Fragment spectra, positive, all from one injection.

{"id": "F1", "prec_mz": 313.1428, "precursor_charge": "1+", "Mz": [81.0698, 83.0855, 91.0541, 95.0853, 97.1011, 99.0803, 107.0853, 109.1009, 125.0956, 141.0907, 149.0231, 153.0908, 169.1220, 267.1932], "intensity": [191, 101, 535, 115, 196, 313, 114, 124, 162, 999, 235, 410, 829, 134], "label": ["C6H9+", "C6H11+", "C7H7+", "C7H11+", "C7H13+", "C6H11O+", "C8H11+", "C8H13+", "", "C8H13O2+", "C8H5O3+", "C9H13O2+", "", ""]}
Assignment: [M+H]+ of C19H20O4; probably Benzyl butyl phthalate, CCCCOC(=O)c1ccccc1C(=O)OCc1ccccc1 or a near isomer. Likely class: Benzene and substituted derivatives. RT = 6.2 min.
Ranked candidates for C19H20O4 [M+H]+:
- Benzyl butyl phthalate, CCCCOC(=O)c1ccccc1C(=O)OCc1ccccc1 80%
- other 20%

{"id": "F2", "prec_mz": 702.5383, "precursor_charge": "1+", "Mz": [83.0855, 85.1011, 87.0440, 89.0596, 97.1010, 99.1167, 111.1164, 117.0907, 125.0958, 133.0856, 177.1115, 221.1368, 685.5120, 702.5383], "intensity": [44, 310, 125, 999, 38, 28, 36, 72, 30, 440, 133, 30, 51, 56], "label": ["C6H11+", "C6H13+", "C4H7O2+", "C4H9O2+", "", "", "", "C6H13O2+", "", "C6H13O3+", "C8H17O4+", "", "C35H73O12+ (NH3 lost)", "precursor"]}
Assignment: Ion C35H76NO12+, likely [M+NH4]+ of C35H72O12; structure open. Likely class: Organooxygen compounds. RT = 6.5 min.
Ranked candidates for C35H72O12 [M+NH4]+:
- CCCCCCCCCCCCCOCCOCCOCCOCCOCCOCCOCCOCCOCCOCCOCCO 47%
- CC(C)CCCCCCCCCCOCCOCCOCCOCCOCCOCCOCCOCCOCCOCCOCCO 4%
- other 49%

{"id": "F3", "prec_mz": 790.5931, "precursor_charge": "1+", "Mz": [83.0854, 85.1011, 87.0439, 89.0596, 97.1010, 117.0907, 125.0956, 133.0856, 175.0966, 177.1115, 189.1115, 227.1284, 773.5600, 790.5981], "intensity": [46, 263, 127, 999, 54, 80, 73, 490, 29, 125, 32, 57, 39, 40], "label": ["C6H11+", "C6H13+", "C4H7O2+", "C4H9O2+", "C7H13+", "C6H13O2+", "", "C6H13O3+", "", "C8H17O4+", "", "C12H19O4+", "", ""]}
Assignment: Ion C39H84NO14+, likely [M+NH4]+ of C39H80O14; structure open. RT = 6.5 min.
Ranked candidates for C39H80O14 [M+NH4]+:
- CCCCCCCCCCCCCOCCOCCOCCOCCOCCOCCOCCOCCOCCOCCOCCOCCOCCO 45%
- CC(C)CCCCCCCCCCOCCOCCOCCOCCOCCOCCOCCOCCOCCOCCOCCOCCOCCO 5%
- other 50%

{"id": "F4", "prec_mz": 458.3477, "precursor_charge": "1+", "Mz": [85.1011, 89.0596, 91.0540, 93.0697, 121.0645, 133.0856, 147.0802, 165.0907, 177.1117, 209.1169, 247.2052, 291.2314, 315.1796, 441.3202], "intensity": [278, 999, 58, 170, 978, 568, 124, 537, 75, 198, 273, 218, 888, 263], "label": ["C6H13+", "", "C7H7+", "C7H9+", "C8H9O+", "", "C10H11O+", "C10H13O2+", "", "C12H17O3+", "C17H27O+", "", "C16H27O6+", "C25H45O6+ (NH3 lost)"]}
Assignment: Tentatively CCCCCCCCCc1ccc(OCCOCCOCCOCCOCCO)cc1 or a related isomer (C25H44O6, [M+NH4]+). Likely class: Benzene and substituted derivatives. RT = 6.4 min.
Ranked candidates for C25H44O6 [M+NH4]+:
- CCCCCCC(C)(C)c1ccc(OCCOCCOCCOCCOCCO)cc1 28%
- CCCCCCCCCc1ccc(OCCOCCOCCOCCOCCO)cc1 14%
- other 58%

{"id": "F5", "prec_mz": 325.2726, "precursor_charge": "1+", "Mz": [81.0699, 83.0855, 85.1012, 93.0697, 95.0853, 99.0802, 107.0852, 109.1010, 113.0958, 121.1010, 133.1010, 135.1166, 147.1163, 279.2316], "intensity": [822, 273, 355, 284, 999, 485, 270, 752, 293, 322, 243, 289, 298, 619], "label": ["C6H9+", "C6H11+", "C6H13+", "C7H9+", "C7H11+", "C6H11O+", "C8H11+", "C8H13+", "C7H13O+", "C9H13+", "C10H13+", "C10H15+", "C11H15+", "C18H31O2+ (C2H6O lost)"]}
Assignment: Ion C20H37O3+, likely [M+H]+ of C20H36O3; structure open. Likely class: Fatty Acyls. RT = 6.3 min

{"id": "F6", "prec_mz": 590.4260, "precursor_charge": "1+", "Mz": [85.1010, 87.0438, 89.0596, 121.0644, 133.0857, 135.0799, 147.0801, 149.0956, 165.0908, 177.1122, 247.2052, 291.2311, 447.2572, 573.3989], "intensity": [254, 127, 999, 332, 557, 66, 118, 79, 159, 128, 373, 368, 92, 182], "label": ["C6H13+", "C4H7O2+", "", "C8H9O+", "", "", "C10H11O+", "C10H13O+", "C10H13O2+", "", "C17H27O+", "C19H31O2+", "C22H39O9+", "C31H57O9+ (NH3 lost)"]}
Assignment: Tentatively CCCCCCCCCc1ccc(OCCOCCOCCOCCOCCOCCOCCOCCO)cc1 or a related isomer (C31H56O9, [M+NH4]+). Likely class: Phenol ethers. RT = 6.3 min.
Ranked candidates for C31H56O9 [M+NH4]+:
- CCCCCCCCCc1ccc(OCCOCCOCCOCCOCCOCCOCCOCCO)cc1 30%
- CCCCCCC(C)(C)c1ccc(OCCOCCOCCOCCOCCOCCOCCOCCO)cc1 20%
- other 50%

{"id": "F7", "prec_mz": 834.6171, "precursor_charge": "1+", "Mz": [85.1011, 87.0440, 89.0596, 95.0851, 97.1012, 107.0854, 117.0907, 131.0700, 133.0858, 161.1163, 177.1121, 229.9717, 717.8991, 817.5903], "intensity": [217, 115, 999, 33, 32, 27, 107, 45, 404, 30, 157, 23, 28, 35], "label": ["C6H13+", "C4H7O2+", "C4H9O2+", "", "", "", "C6H13O2+", "C6H11O3+", "C6H13O3+", "", "C8H17O4+", "", "", ""]}
Assignment: Tentatively CCCCCCCCCCCCCOCCOCCOCCOCCOCCOCCOCCOCCOCCOCCOCCOCCOCCOCCO or a related isomer (C41H84O15, [M+NH4]+). Likely class: Organooxygen compounds. RT = 6.5 min.
Ranked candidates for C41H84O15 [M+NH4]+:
- CCCCCCCCCCCCCOCCOCCOCCOCCOCCOCCOCCOCCOCCOCCOCCOCCOCCOCCO 37%
- CC(C)CCCCCCCCCCOCCOCCOCCOCCOCCOCCOCCOCCOCCOCCOCCOCCOCCOCCO 5%
- other 58%

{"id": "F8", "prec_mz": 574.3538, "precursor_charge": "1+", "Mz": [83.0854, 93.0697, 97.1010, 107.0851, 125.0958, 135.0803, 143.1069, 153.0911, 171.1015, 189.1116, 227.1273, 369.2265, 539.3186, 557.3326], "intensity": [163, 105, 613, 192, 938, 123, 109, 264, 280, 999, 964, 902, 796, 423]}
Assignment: Neutral losses: H2O + NH3 to 539.3186. Fragments with one fitting formula: 171.1015 C9H15O3+, 143.1069 C8H15O2+, 107.0851 C8H11+, 97.1010 C7H13+, 93.0697 C7H9+, 83.0854 C6H11+. RT = 6.3 min

{"id": "F9", "prec_mz": 522.3618, "precursor_charge": "1+", "Mz": [83.0856, 95.0854, 97.1008, 107.0850, 109.1012, 111.0805, 125.0957, 135.0800, 135.1164, 153.1265, 171.1382, 203.1279, 217.1430, 413.2525], "intensity": [54, 451, 106, 108, 135, 62, 320, 58, 53, 57, 63, 70, 170, 999], "label": ["C6H11+", "C7H11+", "C7H13+", "C8H11+", "C8H13+", "C7H11O+", "", "", "C10H15+", "C10H17O+", "C10H19O2+", "C10H19O4+", "C11H21O4+", ""]}
Assignment: Best ion formula, uncertain: C26H52NO9+. RT = 6.3 min

{"id": "F10", "prec_mz": 468.3890, "precursor_charge": "1+", "Mz": [83.0858, 85.1011, 87.0440, 89.0596, 97.1011, 99.1166, 111.1167, 117.0912, 133.0856, 177.1115, 239.1470, 257.2474, 283.1748, 451.3615], "intensity": [21, 168, 29, 999, 42, 20, 23, 30, 395, 108, 21, 54, 91, 195], "label": ["", "C6H13+", "", "", "C7H13+", "", "", "", "", "", "", "C16H33O2+", "C12H27O7+", "C24H51O7+ (NH3 lost)"]}
Assignment: Ion C24H54NO7+, likely [M+NH4]+ of C24H50O7; structure open. Likely class: Organooxygen compounds. RT = 6.6 min.
Ranked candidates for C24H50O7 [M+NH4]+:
- Hexaethylene glycol monododecyl ether, CCCCCCCCCCCCOCCOCCOCCOCCOCCOCCO 38%
- CCCCCCCCCCC(C)OCCOCCOCCOCCOCCOCCO (in silico) 5%
- other 57%

{"id": "F11", "prec_mz": 766.5306, "precursor_charge": "1+", "Mz": [85.1011, 87.0439, 89.0595, 121.0645, 131.0697, 133.0856, 135.0799, 147.0805, 149.0957, 165.0906, 177.1118, 247.2053, 291.2312, 749.5050], "intensity": [204, 223, 999, 146, 61, 422, 68, 116, 78, 69, 134, 290, 279, 52], "label": ["C6H13+", "C4H7O2+", "C4H9O2+", "C8H9O+", "C6H11O3+", "C6H13O3+", "", "C10H11O+", "C10H13O+", "C10H13O2+", "C8H17O4+", "C17H27O+", "C19H31O2+", "C39H73O13+ (NH3 lost)"]}
Assignment: Tentatively CCCCCCCCCc1ccc(OCCOCCOCCOCCOCCOCCOCCOCCOCCOCCOCCOCCO)cc1 or a related isomer (C39H72O13, [M+NH4]+). RT = 6.3 min.
Ranked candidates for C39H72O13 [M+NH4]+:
- CCCCCCCCCc1ccc(OCCOCCOCCOCCOCCOCCOCCOCCOCCOCCOCCOCCO)cc1 33%
- CCCCCCC(C)(C)c1ccc(OCCOCCOCCOCCOCCOCCOCCOCCOCCOCCOCCOCCO)cc1 4%
- other 63%

{"id": "F12", "prec_mz": 351.2153, "precursor_charge": "1+", "Mz": [83.0855, 85.0647, 93.0697, 99.0801, 123.0436, 179.0699, 179.1061, 195.1008, 207.1014, 219.1377, 221.1168, 259.1687, 287.1633, 305.1736], "intensity": [83, 197, 130, 83, 87, 135, 147, 104, 96, 89, 377, 999, 273, 100], "label": ["C6H11+", "C5H9O+", "C7H9+", "C6H11O+", "C7H7O2+", "C10H11O3+", "C11H15O2+", "C11H15O3+", "C12H15O3+", "C14H19O2+", "C13H17O3+", "C17H23O2+ (C3H8O3 lost)", "C18H23O3+ (C2H8O2 lost)", "C18H25O4+ (C2H6O lost)"]}
Assignment: Ion C20H31O5+, likely [M+H]+ of C20H30O5; structure open. A better scan would help confirm this. RT = 6.3 min

{"id": "F13", "prec_mz": 678.4684, "precursor_charge": "1+", "Mz": [85.1011, 87.0439, 89.0596, 97.1010, 109.1010, 121.0644, 125.0959, 133.0856, 184.0731, 189.1118, 227.1271, 247.2050, 291.2306, 427.2673], "intensity": [226, 213, 999, 185, 171, 192, 345, 535, 151, 237, 348, 335, 270, 148], "label": ["C6H13+", "C4H7O2+", "", "C7H13+", "C8H13+", "C8H9O+", "", "", "C5H15NO4P+", "C9H17O4+", "C12H19O4+", "C17H27O+", "C19H31O2+", ""]}
Assignment: Best ion formula, uncertain: C35H69NO9P+. This spectrum alone may not be enough to confirm it. RT = 6.3 min

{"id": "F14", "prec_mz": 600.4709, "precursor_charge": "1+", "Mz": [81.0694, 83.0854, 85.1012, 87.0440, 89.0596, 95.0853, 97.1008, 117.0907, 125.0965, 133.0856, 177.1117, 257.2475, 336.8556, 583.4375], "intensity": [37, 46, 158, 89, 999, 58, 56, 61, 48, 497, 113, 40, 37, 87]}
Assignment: Fragments with one fitting formula: 97.1008 C7H13+, 95.0853 C7H11+, 89.0596 C4H9O2+, 87.0440 C4H7O2+, 85.1012 C6H13+. Often a marker: 89.0596 (polyethylene glycol unit); isomers are possible. RT = 6.5 min

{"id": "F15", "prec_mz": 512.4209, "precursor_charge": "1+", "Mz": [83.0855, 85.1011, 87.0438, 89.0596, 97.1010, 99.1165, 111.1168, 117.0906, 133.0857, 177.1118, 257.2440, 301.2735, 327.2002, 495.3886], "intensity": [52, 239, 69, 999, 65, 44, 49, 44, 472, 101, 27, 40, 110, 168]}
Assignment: Fragments with one fitting formula: 133.0857 C6H13O3+, 97.1010 C7H13+, 89.0596 C4H9O2+, 87.0438 C4H7O2+, 85.1011 C6H13+, 83.0855 C6H11+. Often a marker: 133.0857 (polyethylene glycol unit), 89.0596 (polyethylene glycol unit); isomers are possible. RT = 6.3 min

{"id": "F16", "prec_mz": 556.4443, "precursor_charge": "1+", "Mz": [83.0856, 85.1011, 87.0440, 89.0596, 93.0697, 97.1012, 117.0906, 133.0857, 177.1116, 257.2467, 301.2732, 371.2263, 539.4148, 556.4429], "intensity": [25, 171, 48, 999, 29, 36, 43, 421, 133, 47, 46, 40, 116, 32], "label": ["", "C6H13+", "C4H7O2+", "C4H9O2+", "", "", "C6H13O2+", "C6H13O3+", "C8H17O4+", "C16H33O2+", "C18H37O3+", "C16H35O9+", "C28H59O9+ (NH3 lost)", "precursor"]}
Assignment: Tentatively Octaethylene glycol monododecyl ether, CCCCCCCCCCCCOCCOCCOCCOCCOCCOCCOCCOCCO or a related isomer (C28H58O9, [M+NH4]+). Likely class: Organooxygen compounds. RT = 6.6 min.
Ranked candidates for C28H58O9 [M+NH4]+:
- Octaethylene glycol monododecyl ether, CCCCCCCCCCCCOCCOCCOCCOCCOCCOCCOCCOCCO 57%
- other 43%

{"id": "F17", "prec_mz": 546.4001, "precursor_charge": "1+", "Mz": [85.1011, 89.0596, 121.0644, 133.0856, 135.0800, 147.0802, 149.0956, 165.0907, 177.1120, 209.1159, 247.2052, 291.2308, 403.2309, 529.3719], "intensity": [216, 999, 459, 590, 96, 126, 106, 210, 130, 84, 275, 330, 140, 188], "label": ["C6H13+", "", "C8H9O+", "", "", "C10H11O+", "C10H13O+", "C10H13O2+", "", "C12H17O3+", "C17H27O+", "C19H31O2+", "C20H35O8+", "C29H53O8+ (NH3 lost)"]}
Assignment: Tentatively CCCCCCCCCc1ccc(OCCOCCOCCOCCOCCOCCOCCO)cc1 or a related isomer (C29H52O8, [M+NH4]+). Likely class: Benzene and substituted derivatives. RT = 6.4 min.
Ranked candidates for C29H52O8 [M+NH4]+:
- CCCCCCCCCc1ccc(OCCOCCOCCOCCOCCOCCOCCO)cc1 22%
- CCCCCCC(C)(C)c1ccc(OCCOCCOCCOCCOCCOCCOCCO)cc1 18%
- other 60%

{"id": "F18", "prec_mz": 595.3997, "precursor_charge": "1+", "Mz": [105.0697, 109.1010, 119.0852, 127.1114, 161.1323, 175.1110, 213.1269, 225.1271, 239.1424, 281.1881, 389.2841, 407.2925, 509.3259, 577.3881], "intensity": [310, 464, 354, 476, 575, 303, 309, 278, 379, 265, 299, 327, 291, 999], "label": ["C8H9+", "C8H13+", "C9H11+", "C8H15O+", "C12H17+", "C12H15O+", "C15H17O+", "C16H17O+", "C17H19O+", "C20H25O+", "C28H37O+", "C28H39O2+", "C32H45O5+ (C5H10O lost)", "C37H53O5+ (H2O lost)"]}
Assignment: Best ion formula, uncertain: C37H55O6+. Another ion of the same compound would help confirm this. RT = 6.3 min

{"id": "F19", "prec_mz": 658.5105, "precursor_charge": "1+", "Mz": [85.1011, 87.0440, 89.0596, 97.1011, 111.1167, 117.0906, 133.0856, 177.1119, 221.1385, 271.2633, 315.2907, 459.2805, 641.4816, 658.5072], "intensity": [297, 97, 999, 45, 63, 79, 630, 174, 37, 30, 42, 42, 113, 78], "label": ["C6H13+", "C4H7O2+", "C4H9O2+", "C7H13+", "C8H15+", "C6H13O2+", "C6H13O3+", "C8H17O4+", "", "", "", "C20H43O11+", "C33H69O11+ (NH3 lost)", "precursor"]}
Assignment: Tentatively C13-Alcohol-10-ethoxylate, CCCCCCCCCCCCCOCCOCCOCCOCCOCCOCCOCCOCCOCCOCCO or a related isomer (C33H68O11, [M+NH4]+). Likely class: Organooxygen compounds. RT = 6.5 min.
Ranked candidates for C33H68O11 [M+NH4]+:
- C13-Alcohol-10-ethoxylate, CCCCCCCCCCCCCOCCOCCOCCOCCOCCOCCOCCOCCOCCOCCO 41%
- CC(C)CCCCCCCCCCOCCOCCOCCOCCOCCOCCOCCOCCOCCOCCO 5%
- other 54%

{"id": "F20", "prec_mz": 548.3770, "precursor_charge": "1+", "Mz": [83.0855, 97.1009, 107.0855, 109.1011, 125.0959, 127.1117, 189.1117, 201.1479, 227.1269, 343.2471, 369.2265, 371.2422, 387.2375, 513.3407], "intensity": [249, 732, 264, 225, 999, 341, 950, 369, 601, 341, 350, 558, 526, 500], "label": ["C6H11+", "C7H13+", "C8H11+", "C8H13+", "", "C8H15O+", "C9H17O4+", "C11H21O3+", "C12H19O4+", "C19H35O5+", "", "C20H35O6+", "C20H35O7+", "C28H49O8+ (H2O + NH3 lost)"]}
Assignment: Best ion formula, uncertain: C28H54NO9+. RT = 6.3 min

{"id": "F21", "prec_mz": 576.3709, "precursor_charge": "1+", "Mz": [83.0854, 97.1010, 107.0853, 109.1011, 125.0958, 127.1115, 153.0907, 171.1013, 189.1116, 227.1273, 371.2419, 397.2218, 415.2318, 541.3350], "intensity": [158, 497, 154, 146, 773, 177, 130, 182, 693, 999, 617, 318, 215, 297], "label": ["C6H11+", "C7H13+", "C8H11+", "C8H13+", "", "C8H15O+", "C9H13O2+", "C9H15O3+", "C9H17O4+", "C12H19O4+", "C20H35O6+", "", "C21H35O8+", "C29H49O9+ (H2O + NH3 lost)"]}
Assignment: Best ion formula, uncertain: C29H54NO10+. RT = 6.3 min

{"id": "F22", "prec_mz": 371.2426, "precursor_charge": "1+", "Mz": [81.0698, 93.0697, 95.0853, 97.1010, 107.0851, 109.1009, 119.0853, 125.0958, 137.0958, 155.1063, 163.1116, 189.1119, 227.1274, 325.2006], "intensity": [139, 249, 739, 250, 163, 999, 136, 343, 284, 368, 193, 273, 214, 243], "label": ["C6H9+", "C7H9+", "C7H11+", "C7H13+", "C8H11+", "C8H13+", "C9H11+", "", "C9H13O+", "C9H15O2+", "C11H15O+", "C9H17O4+", "C12H19O4+", "C18H29O5+ (C2H6O lost)"]}
Assignment: Ion C20H35O6+, likely [M+H]+ of C20H34O6; structure open. RT = 6.4 min

{"id": "F23", "prec_mz": 414.3213, "precursor_charge": "1+", "Mz": [85.1012, 89.0596, 93.0698, 119.0483, 121.0645, 133.0856, 147.0803, 165.0906, 177.1116, 209.1167, 247.2053, 271.1537, 291.2307, 397.2946], "intensity": [249, 613, 95, 39, 989, 240, 93, 524, 57, 146, 70, 999, 71, 136], "label": ["C6H13+", "", "C7H9+", "", "C8H9O+", "", "C10H11O+", "C10H13O2+", "", "C12H17O3+", "", "C14H23O5+", "", "C23H41O5+ (NH3 lost)"]}
Assignment: Ion C23H44NO5+, likely [M+NH4]+ of C23H40O5; structure open. RT = 6.4 min.
Ranked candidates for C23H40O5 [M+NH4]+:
- CCCCCCC(C)(C)c1ccc(OCCOCCOCCOCCO)cc1 30%
- other 70%

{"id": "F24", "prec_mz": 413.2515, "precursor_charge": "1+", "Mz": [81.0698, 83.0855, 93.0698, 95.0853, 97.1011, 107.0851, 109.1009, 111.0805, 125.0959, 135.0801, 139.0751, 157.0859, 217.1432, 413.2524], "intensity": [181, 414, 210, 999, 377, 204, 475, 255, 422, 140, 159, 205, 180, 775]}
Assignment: Fragments with one fitting formula: 157.0859 C8H13O3+, 111.0805 C7H11O+, 109.1009 C8H13+, 107.0851 C8H11+, 97.1011 C7H13+, 95.0853 C7H11+, 93.0698 C7H9+, 83.0855 C6H11+, 81.0698 C6H9+. Formula candidates: C22H37O7+ (100% of fragment height). RT = 6.3 min

{"id": "F25", "prec_mz": 399.2712, "precursor_charge": "1+", "Mz": [79.0543, 81.0699, 83.0855, 93.0697, 97.1010, 107.0853, 109.1010, 125.0958, 127.1115, 135.0801, 153.0907, 171.1376, 217.1431, 399.2717], "intensity": [144, 115, 235, 106, 871, 446, 245, 999, 341, 287, 202, 73, 293, 389], "label": ["C6H7+", "C6H9+", "C6H11+", "C7H9+", "C7H13+", "C8H11+", "C8H13+", "", "C8H15O+", "", "C9H13O2+", "C10H19O2+", "C11H21O4+", "precursor"]}
Assignment: Best ion formula, uncertain: C22H39O6+. A better scan would help confirm this. RT = 6.5 min

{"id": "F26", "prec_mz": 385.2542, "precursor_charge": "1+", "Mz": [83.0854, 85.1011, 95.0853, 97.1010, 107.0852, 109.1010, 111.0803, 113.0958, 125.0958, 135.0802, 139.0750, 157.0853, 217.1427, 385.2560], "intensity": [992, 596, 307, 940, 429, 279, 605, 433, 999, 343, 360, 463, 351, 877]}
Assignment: Fragments with one fitting formula: 111.0803 C7H11O+, 109.1010 C8H13+, 107.0852 C8H11+, 97.1010 C7H13+, 95.0853 C7H11+, 85.1011 C6H13+, 83.0854 C6H11+. RT = 6.3 min

{"id": "F27", "prec_mz": 502.3762, "precursor_charge": "1+", "Mz": [85.1011, 87.0439, 89.0596, 93.0696, 121.0645, 133.0856, 147.0802, 165.0906, 177.1120, 209.1167, 247.2052, 291.2311, 359.2057, 485.3463], "intensity": [265, 65, 999, 92, 695, 570, 169, 400, 129, 119, 310, 387, 397, 246], "label": ["C6H13+", "C4H7O2+", "", "C7H9+", "C8H9O+", "", "C10H11O+", "C10H13O2+", "", "C12H17O3+", "C17H27O+", "", "C18H31O7+", "C27H49O7+ (NH3 lost)"]}
Assignment: Tentatively CCCCCCCCCc1ccc(OCCOCCOCCOCCOCCOCCO)cc1 or a related isomer (C27H48O7, [M+NH4]+). Likely class: Benzene and substituted derivatives. RT = 6.4 min.
Ranked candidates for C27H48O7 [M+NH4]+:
- CCCCCCC(C)(C)c1ccc(OCCOCCOCCOCCOCCOCCO)cc1 21%
- CCCCCCCCCc1ccc(OCCOCCOCCOCCOCCOCCO)cc1 14%
- other 65%

{"id": "F28", "prec_mz": 810.5537, "precursor_charge": "1+", "Mz": [85.1011, 87.0439, 89.0596, 121.0647, 131.0699, 133.0856, 135.0799, 147.0798, 149.0960, 163.1113, 165.0908, 177.1117, 247.2050, 291.2311], "intensity": [200, 300, 999, 197, 58, 436, 77, 68, 94, 63, 64, 85, 263, 225], "label": ["C6H13+", "C4H7O2+", "C4H9O2+", "C8H9O+", "C6H11O3+", "C6H13O3+", "", "C10H11O+", "C10H13O+", "C11H15O+", "C10H13O2+", "C8H17O4+", "C17H27O+", "C19H31O2+"]}
Assignment: Tentatively CCCCCCCCCc1ccc(OCCOCCOCCOCCOCCOCCOCCOCCOCCOCCOCCOCCOCCO)cc1 or a related isomer (C41H76O14, [M+NH4]+). RT = 6.3 min.
Ranked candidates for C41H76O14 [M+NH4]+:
- CCCCCCCCCc1ccc(OCCOCCOCCOCCOCCOCCOCCOCCOCCOCCOCCOCCOCCO)cc1 23%
- CCCCCCC(C)(C)c1ccc(OCCOCCOCCOCCOCCOCCOCCOCCOCCOCCOCCOCCOCCO)cc1 5%
- CCC(C)CCC(CC)c1ccc(OCCOCCOCCOCCOCCOCCOCCOCCOCCOCCOCCOCCOCCO)cc1 5%
- CCCCCC(C)(CC)c1ccc(OCCOCCOCCOCCOCCOCCOCCOCCOCCOCCOCCOCCOCCO)cc1 3%
- other 64%

{"id": "F29", "prec_mz": 722.5040, "precursor_charge": "1+", "Mz": [85.1012, 87.0439, 89.0596, 121.0646, 133.0856, 135.0800, 147.0801, 149.0956, 163.1112, 165.0904, 177.1116, 184.0731, 247.2054, 291.2308], "intensity": [239, 234, 999, 228, 490, 58, 141, 75, 46, 58, 82, 151, 276, 235], "label": ["C6H13+", "C4H7O2+", "C4H9O2+", "C8H9O+", "C6H13O3+", "", "C10H11O+", "C10H13O+", "C11H15O+", "C10H13O2+", "C8H17O4+", "C9H12O4+•", "C17H27O+", "C19H31O2+"]}
Assignment: Ion C37H72NO12+, likely [M+NH4]+ of C37H68O12; structure open. RT = 6.3 min.
Ranked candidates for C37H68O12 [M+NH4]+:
- CCCCCCCCCc1ccc(OCCOCCOCCOCCOCCOCCOCCOCCOCCOCCOCCO)cc1 26%
- CCCCCCC(C)(C)c1ccc(OCCOCCOCCOCCOCCOCCOCCOCCOCCOCCOCCO)cc1 8%
- other 66%

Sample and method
Study organism: Homo sapiens
MS platform: Q Exactive
Run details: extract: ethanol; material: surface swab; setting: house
Title: Homechem LCMS data
